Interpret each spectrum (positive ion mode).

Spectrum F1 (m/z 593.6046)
310.314 [100] <C20H40NO+>, 327.340 [44] <C20H43N2O+>
309.330 [24] <C20H41N2+>
Call: [M+H]+ of C38H76N2O2; probably CCCCCCCCCCCCCCCCCC(=O)NCCNC(=O)CCCCCCCCCCCCCCCCC or a near isomer. Likely class: Fatty Acyls. Retention 4228 s.
Chance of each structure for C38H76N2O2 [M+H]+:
- CCCCCCCCCCCCCCCCCC(=O)NCCNC(=O)CCCCCCCCCCCCCCCCC (0.75)
- none of these (0.25)

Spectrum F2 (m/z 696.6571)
325.313 [100] <C21H41O2+>, 297.282 [76] <C19H37O2+>
156.140 [36] <C9H18NO+>, 412.383 [19] <C25H50NO3+>
440.414 [18] <C27H54NO3+>, 311.297 [16] <C20H39O2+>
95.087 [8] <C7H11+>, 696.651 [8] <C43H86NO5+ (precursor)>
109.102 [6] <C8H13+>, 174.150 [5] <C9H20NO2+>
98.098 [4], 123.118 [3]
116.109 [3]
Call: Tentative composition C43H86NO5+. Retention 4229 s.

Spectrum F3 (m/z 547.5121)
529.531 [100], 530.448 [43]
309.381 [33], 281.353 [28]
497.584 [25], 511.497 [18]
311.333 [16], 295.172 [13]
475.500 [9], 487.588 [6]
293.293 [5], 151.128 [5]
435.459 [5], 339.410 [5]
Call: The ion is C34H68NaO3+. Another ion of the same compound would help confirm this. Retention 4239 s.

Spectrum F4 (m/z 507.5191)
507.519 [100] <C34H67O2+ (precursor)>, 453.471 [43] <C30H61O2+ (loss of C4H6)>
95.087 [13] <C7H11+>, 97.102 [10] <C7H13+>
109.102 [10] <C8H13+>, 111.118 [8] <C8H15+>
123.118 [6] <C9H15+>, 137.134 [3] <C10H17+>
153.129 [3] <C10H17O+>, 139.113 [3] <C9H15O+>
125.134 [3] <C9H17+>, 149.134 [3] <C11H17+>
167.144 [3] <C11H19O+>, 135.118 [3] <C10H15+>
433.445 [2] <C30H57O+ (loss of C4H10O)>, 163.150 [2] <C12H19+>
125.097 [2] <C8H13O+>, 181.160 [2] <C12H21O+>
Call: Tentative composition C34H67O2+. Retention 4243 s.

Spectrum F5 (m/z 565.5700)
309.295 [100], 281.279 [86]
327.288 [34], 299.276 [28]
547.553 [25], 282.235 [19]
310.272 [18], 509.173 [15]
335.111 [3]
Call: The ion is C36H73N2O2+. A better scan would help confirm this. Retention 4250 s.

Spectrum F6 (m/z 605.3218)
335.167 [100], 549.275 [63]
279.074 [40], 271.184 [38]
493.186 [23], 297.104 [15]
587.621 [13], 241.020 [10]
223.000 [9], 215.104 [9]
353.079 [7], 243.113 [6]
437.137 [6] <C21H27O6P2+ (loss of C12H24)>, 158.995 [5]
343.075 [5], 533.644 [5]
586.669 [4], 399.201 [3]
Call: Likely Bis (2,4-di-tert-butylphenyl) pentaerythritol diphosphite, CC(C)(C)c1ccc(OP2OCC3(CO2)COP(Oc2ccc(C(C)(C)C)cc2C(C)(C)C)OC3)c(C(C)(C)C)c1 (C33H50O6P2, [M+H]+). A better scan would help confirm this. Retention 4256 s.
Chance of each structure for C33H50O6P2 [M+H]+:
- Bis (2,4-di-tert-butylphenyl) pentaerythritol diphosphite, CC(C)(C)c1ccc(OP2OCC3(CO2)COP(Oc2ccc(C(C)(C)C)cc2C(C)(C)C)OC3)c(C(C)(C)C)c1 (0.73)
- none of these (0.27)

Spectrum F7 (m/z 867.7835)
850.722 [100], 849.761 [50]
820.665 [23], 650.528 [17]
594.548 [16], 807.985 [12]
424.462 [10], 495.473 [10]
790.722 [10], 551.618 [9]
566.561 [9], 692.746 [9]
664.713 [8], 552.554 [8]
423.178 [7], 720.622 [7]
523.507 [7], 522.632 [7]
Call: Tentative composition C57H103O5+. Retention 4259 s.

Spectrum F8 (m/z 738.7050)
721.658 [100], 465.499 [53]
493.488 [45], 720.858 [38]
311.250 [32], 521.499 [30] <C34H65O3+>
283.172 [27], 437.419 [21]
703.593 [21], 479.533 [19]
353.327 [19] <C26H41+>, 507.474 [16]
423.414 [16], 255.208 [15]
451.517 [15], 325.267 [13]
339.386 [13], 549.519 [12]
Call: Tentative composition C46H92NO5+. A better scan would help confirm this. Retention 4263 s.

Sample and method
Organism or sample type: Mus musculus
MS platform: LTQ Orbitrap Velos
Preparation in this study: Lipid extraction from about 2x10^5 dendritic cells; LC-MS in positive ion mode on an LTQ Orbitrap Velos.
This injection: method: lipidomics, positive mode, LTQ Orbitrap Velos; material: dendritic cells; time: 0 h; treatment: untreated
Dataset: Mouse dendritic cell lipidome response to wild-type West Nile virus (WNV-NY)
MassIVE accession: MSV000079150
